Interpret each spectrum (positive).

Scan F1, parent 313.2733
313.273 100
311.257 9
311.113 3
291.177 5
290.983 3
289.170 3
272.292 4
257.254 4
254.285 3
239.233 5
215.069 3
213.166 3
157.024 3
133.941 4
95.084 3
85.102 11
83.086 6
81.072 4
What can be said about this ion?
Tentative composition C19H37O3+. RT 9.1 min.

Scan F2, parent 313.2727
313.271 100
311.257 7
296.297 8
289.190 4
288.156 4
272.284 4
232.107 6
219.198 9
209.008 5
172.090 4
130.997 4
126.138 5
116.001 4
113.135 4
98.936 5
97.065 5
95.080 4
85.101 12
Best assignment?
Tentative composition C19H37O3+. RT 9.2 min.

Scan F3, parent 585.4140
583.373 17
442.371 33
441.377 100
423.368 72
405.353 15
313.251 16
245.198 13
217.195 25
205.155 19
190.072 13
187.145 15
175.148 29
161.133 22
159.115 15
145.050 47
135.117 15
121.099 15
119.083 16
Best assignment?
Tentative composition C36H57O6+. RT 9.1 min.

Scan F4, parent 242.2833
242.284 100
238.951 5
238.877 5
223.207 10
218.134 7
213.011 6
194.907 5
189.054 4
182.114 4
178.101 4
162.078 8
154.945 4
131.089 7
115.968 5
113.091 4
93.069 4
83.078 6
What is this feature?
Tentative composition C16H36N+. RT 9.0 min.

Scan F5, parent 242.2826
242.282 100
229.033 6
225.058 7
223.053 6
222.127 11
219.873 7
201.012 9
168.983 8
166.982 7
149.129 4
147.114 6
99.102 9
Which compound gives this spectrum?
Tentative composition C16H36N+. A better scan would help confirm this. RT 9.1 min.

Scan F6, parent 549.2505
549.250 100 precursor
536.999 5
526.492 3
522.251 2
521.255 11 C31H38ClN2O3+ (CO lost)
494.272 2
493.259 3 C30H38ClN2O2+ (C2O2 lost)
461.197 5 C28H30ClN2O2+ (C4H8O2 lost)
448.226 4 C31H30NO2+ (CH8ClNO2 lost)
447.214 6 C25H34ClNO4+•
434.205 3
433.239 2 C28H34ClN2+ (C4H4O4 lost)
433.202 7 C27H30ClN2O+ (C5H8O3 lost)
422.245 3 C30H32NO+ (C2H6ClNO3 lost)
421.238 4 C27H34ClN2+ (C5H4O4 lost)
419.223 2 C27H32ClN2+ (C5H6O4 lost)
419.181 2
405.213 3
Best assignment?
Tentative composition C32H38ClN2O4+. (p = 0.58). RT 9.1 min.
Ranked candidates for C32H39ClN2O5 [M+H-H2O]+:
- CC1C(=O)N(C)CC=CCCCCCN2CC3(CCCc4cc(Cl)ccc43)COc3ccc(cc32)C1(O)C(=O)O 38%
- something else 62%

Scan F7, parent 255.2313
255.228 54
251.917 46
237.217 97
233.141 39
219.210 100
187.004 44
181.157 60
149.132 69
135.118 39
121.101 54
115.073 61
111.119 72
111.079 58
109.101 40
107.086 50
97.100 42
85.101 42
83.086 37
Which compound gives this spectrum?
Ion C16H31O2+, likely [M+H]+ of C16H30O2; structure open. RT 9.2 min.

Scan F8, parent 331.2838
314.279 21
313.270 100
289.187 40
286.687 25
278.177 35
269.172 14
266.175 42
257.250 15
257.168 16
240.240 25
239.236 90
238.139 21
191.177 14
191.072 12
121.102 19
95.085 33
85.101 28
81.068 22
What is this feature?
The ion is C19H39O4+. RT 9.1 min.

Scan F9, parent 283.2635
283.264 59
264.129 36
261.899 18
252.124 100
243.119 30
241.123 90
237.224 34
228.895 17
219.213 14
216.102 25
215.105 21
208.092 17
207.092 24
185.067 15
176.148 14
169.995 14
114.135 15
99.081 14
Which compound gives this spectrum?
Tentative composition C18H35O2+. A better scan would help confirm this. Some main peaks are unassigned, so the spectrum may be mixed. RT 9.2 min.

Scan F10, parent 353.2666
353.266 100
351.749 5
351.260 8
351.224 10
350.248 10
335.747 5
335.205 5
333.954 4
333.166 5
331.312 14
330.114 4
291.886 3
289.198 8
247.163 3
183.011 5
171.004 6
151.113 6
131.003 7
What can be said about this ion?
The ion is C19H38NaO4+. This ion alone may not settle the call. RT 9.1 min.

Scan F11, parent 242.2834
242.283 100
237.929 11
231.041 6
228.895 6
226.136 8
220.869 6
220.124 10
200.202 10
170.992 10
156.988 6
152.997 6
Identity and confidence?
Tentative composition C16H36N+. RT 9.2 min.

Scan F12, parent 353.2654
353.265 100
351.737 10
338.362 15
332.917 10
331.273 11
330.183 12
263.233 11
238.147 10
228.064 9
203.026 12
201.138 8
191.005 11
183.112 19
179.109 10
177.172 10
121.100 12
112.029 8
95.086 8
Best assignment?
The ion is C19H38NaO4+. This ion alone may not settle the call. RT 9.2 min.

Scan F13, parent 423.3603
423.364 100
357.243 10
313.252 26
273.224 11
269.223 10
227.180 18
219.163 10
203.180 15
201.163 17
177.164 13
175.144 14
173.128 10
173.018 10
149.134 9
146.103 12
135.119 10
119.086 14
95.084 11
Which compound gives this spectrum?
By mass alone: 173.128 C8H17N2O2+. RT 9.0 min.

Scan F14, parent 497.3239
497.324 49 precursor
495.344 11
423.285 17 C21H44O6P+ (C3H6O2 lost)
389.345 5
326.326 6
313.210 6
229.046 51 C6H14O7P+
191.177 6
184.935 6
173.018 27
166.056 6
164.923 6
155.010 100 C3H8O5P+
137.110 5
137.058 7
98.983 28
97.101 14 C7H13+
95.085 8 C7H11+
Which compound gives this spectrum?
Probably LPG O-18:1, C24H49O8P, as [M+H]+. A better scan would help confirm this. (p = 0.74). RT 9.1 min.

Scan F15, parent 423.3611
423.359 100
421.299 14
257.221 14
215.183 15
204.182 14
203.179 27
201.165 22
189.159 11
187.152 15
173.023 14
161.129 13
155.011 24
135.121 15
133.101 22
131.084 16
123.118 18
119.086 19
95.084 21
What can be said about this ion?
The ion is C30H47O+. RT 9.0 min.

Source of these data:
Species: Mus musculus
Mass spectrometer: maXis
Study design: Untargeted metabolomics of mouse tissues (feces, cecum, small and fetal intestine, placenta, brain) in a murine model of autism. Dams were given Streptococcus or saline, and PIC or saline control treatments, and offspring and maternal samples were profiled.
Sample: treatment: saline control; material: feces
Title: CalTech murine model autism study
Keywords: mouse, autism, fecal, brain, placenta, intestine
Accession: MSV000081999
